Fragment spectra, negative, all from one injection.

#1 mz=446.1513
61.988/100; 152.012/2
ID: Ranked ion formulas (unconfirmed): C15H28NO14- (score 0.84, explains 94%). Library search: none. Collision energy 27.5.

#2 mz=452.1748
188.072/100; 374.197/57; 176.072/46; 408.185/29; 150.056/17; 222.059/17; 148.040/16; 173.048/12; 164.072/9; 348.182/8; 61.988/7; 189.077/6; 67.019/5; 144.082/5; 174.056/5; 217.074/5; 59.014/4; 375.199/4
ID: By mass alone: 144.082 C10H10N-, 67.019 C4H3O-. Formula: undetermined. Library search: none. Collision energy 27.5.

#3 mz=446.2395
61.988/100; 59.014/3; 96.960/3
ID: Ranked ion formulas (unconfirmed): C21H36NO9- (score 0.83, explains 76%). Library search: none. Collision energy 27.5.

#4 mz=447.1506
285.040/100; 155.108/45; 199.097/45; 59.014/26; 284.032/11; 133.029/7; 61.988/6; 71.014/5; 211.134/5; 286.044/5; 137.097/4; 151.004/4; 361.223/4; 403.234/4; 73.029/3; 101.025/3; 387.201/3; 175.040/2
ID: Best ion formula, uncertain: C19H27O12-. Collision energy 27.5.
Peak formulas, by exact mass: 211.134 C12H19O3-; 199.097 C10H15O4-; 155.108 C9H15O2-; 137.097 C9H13O-; 133.029 C8H5O2-; 71.014 C3H3O2-; 59.014 C2H3O2-

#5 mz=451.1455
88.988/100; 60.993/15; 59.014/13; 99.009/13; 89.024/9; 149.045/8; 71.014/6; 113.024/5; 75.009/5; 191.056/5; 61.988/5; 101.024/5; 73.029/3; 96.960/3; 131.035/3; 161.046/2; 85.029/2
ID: By mass alone: 113.024 C5H5O3-, 99.009 C4H3O3-, 89.024 C3H5O3-, 71.014 C3H3O2-, 59.014 C2H3O2-. Formula: undetermined. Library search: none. Collision energy 27.5.

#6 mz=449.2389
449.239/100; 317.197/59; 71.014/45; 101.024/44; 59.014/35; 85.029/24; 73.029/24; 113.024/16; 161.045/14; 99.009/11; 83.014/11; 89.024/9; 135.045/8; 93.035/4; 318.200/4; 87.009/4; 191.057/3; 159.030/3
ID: Likely formula C21H38O10 ([M-H]-, ion C21H37O10-). Collision energy 27.5.
Peak formulas, by exact mass: 449.239 precursor; 191.057 C7H11O6-; 161.045 C6H9O5-; 159.030 C6H7O5-; 135.045 C8H7O2-; 113.024 C5H5O3-; 101.024 C4H5O3-; 99.009 C4H3O3-; 93.035 C6H5O-; 89.024 C3H5O3-; 87.009 C3H3O3-; 85.029 C4H5O2-; 83.014 C4H3O2-; 73.029 C3H5O2-; 71.014 C3H3O2-; 59.014 C2H3O2-

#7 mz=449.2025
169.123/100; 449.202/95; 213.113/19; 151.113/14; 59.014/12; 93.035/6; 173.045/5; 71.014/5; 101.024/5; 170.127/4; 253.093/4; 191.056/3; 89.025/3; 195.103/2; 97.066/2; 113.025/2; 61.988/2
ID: A weak lead: MGMG 11:2;O2, C20H34O11, [M-H]-. Collision energy 27.5.
Peak formulas, by exact mass: 449.202 precursor; 213.113 C11H17O4-; 173.045 C7H9O5-; 169.123 C10H17O2-; 151.113 C10H15O-; 101.024 C4H5O3-; 93.035 C6H5O-; 71.014 C3H3O2-; 59.014 C2H3O2-

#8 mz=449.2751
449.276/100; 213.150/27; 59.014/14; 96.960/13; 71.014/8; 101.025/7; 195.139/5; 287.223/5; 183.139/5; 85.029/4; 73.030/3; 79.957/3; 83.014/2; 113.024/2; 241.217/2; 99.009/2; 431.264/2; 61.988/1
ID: Likely formula C22H42O9 ([M-H]-, ion C22H41O9-). Collision energy 27.5.
Peak formulas, by exact mass: 449.276 precursor; 287.223 C16H31O4- loss of C6H10O5; 213.150 C12H21O3-; 195.139 C12H19O2-; 183.139 C11H19O2-; 113.024 C5H5O3-; 101.025 C4H5O3-; 99.009 C4H3O3-; 85.029 C4H5O2-; 83.014 C4H3O2-; 73.030 C3H5O2-; 71.014 C3H3O2-; 59.014 C2H3O2-

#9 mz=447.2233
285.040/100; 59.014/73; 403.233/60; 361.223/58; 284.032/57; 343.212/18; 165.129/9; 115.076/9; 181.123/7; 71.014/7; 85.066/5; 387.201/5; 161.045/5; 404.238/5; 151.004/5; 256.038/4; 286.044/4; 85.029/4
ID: Likely formula C21H36O10 ([M-H]-, ion C21H35O10-). Collision energy 27.5.

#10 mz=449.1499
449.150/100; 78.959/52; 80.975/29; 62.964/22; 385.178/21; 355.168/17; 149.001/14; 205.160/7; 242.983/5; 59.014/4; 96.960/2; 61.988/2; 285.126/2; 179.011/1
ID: Likely formula C19H32O8P2 ([M-H]-, ion C19H31O8P2-). Collision energy 27.5.
Peak formulas, by exact mass: 449.150 precursor; 355.168 C18H28O5P- loss of CH3O3P; 242.983 C5H9O7P2-; 205.160 C14H21O-; 149.001 C4H6O4P-; 80.975 H2O3P-; 78.959 O3P-; 59.014 C2H3O2-

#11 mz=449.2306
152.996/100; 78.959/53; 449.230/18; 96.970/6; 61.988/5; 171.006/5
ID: A weak lead: LPA 18:2;O, C21H39O8P, [M-H]-. Collision energy 27.5.
Peak formulas, by exact mass: 449.230 precursor; 171.006 C3H8O6P-; 152.996 C3H6O5P-; 96.970 H2O4P-; 78.959 O3P-

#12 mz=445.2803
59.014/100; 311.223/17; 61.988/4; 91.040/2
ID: Best ion formula, uncertain: C23H41O8-. Collision energy 27.5.
Peak formulas, by exact mass: 59.014 C2H3O2-

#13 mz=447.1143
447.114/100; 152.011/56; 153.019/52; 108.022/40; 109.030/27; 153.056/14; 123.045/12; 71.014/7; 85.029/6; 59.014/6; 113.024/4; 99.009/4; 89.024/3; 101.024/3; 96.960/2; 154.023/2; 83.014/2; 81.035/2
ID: Tentatively O=C(O)c1cc(OC2OC(CO)C(O)C(O)C2OC2OCC(O)(CO)C2O)ccc1O or a related isomer (C18H24O13, [M-H]-). Likely class: Organooxygen compounds. Collision energy 27.5.
Candidates for C18H24O13 [M-H]-, with the chance of each: 0.61 O=C(O)c1cc(OC2OC(CO)C(O)C(O)C2OC2OCC(O)(CO)C2O)ccc1O; 0.39 other
Peak formulas, by exact mass: 447.114 precursor; 153.056 C8H9O3-; 153.019 C7H5O4-; 152.011 C7H4O4-•; 123.045 C7H7O2-; 113.024 C5H5O3-; 109.030 C6H5O2-; 108.022 C6H4O2-•; 101.024 C4H5O3-; 99.009 C4H3O3-; 89.024 C3H5O3-; 85.029 C4H5O2-; 71.014 C3H3O2-; 59.014 C2H3O2-

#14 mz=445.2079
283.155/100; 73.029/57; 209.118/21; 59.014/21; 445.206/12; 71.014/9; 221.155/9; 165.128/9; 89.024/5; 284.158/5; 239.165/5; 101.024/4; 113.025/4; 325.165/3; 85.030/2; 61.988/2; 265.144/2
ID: Likely formula C21H34O10 ([M-H]-, ion C21H33O10-). Collision energy 27.5.

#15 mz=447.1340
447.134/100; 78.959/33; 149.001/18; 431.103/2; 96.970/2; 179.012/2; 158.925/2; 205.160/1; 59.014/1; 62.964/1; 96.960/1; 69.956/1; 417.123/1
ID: Best ion formula, uncertain: C19H29O8P2-. Collision energy 27.5.
Candidates for C19H30O8P2 [M-H]-, with the chance of each: 0.47 CC(C)(C)c1ccc(OP2(=O)OCC3(COP(=O)(O)OC3)CO2)c(C(C)(C)C)c1; 0.53 other
Peak formulas, by exact mass: 447.134 precursor; 179.012 C5H8O5P-; 149.001 C4H6O4P-; 96.970 H2O4P-; 78.959 O3P-

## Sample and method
Source given for the study: Boehmeria nivea
Instrument: Q Exactive
Data set: Reference metabolome of Boehmeria nivea, several tissues, redundant spectra removed
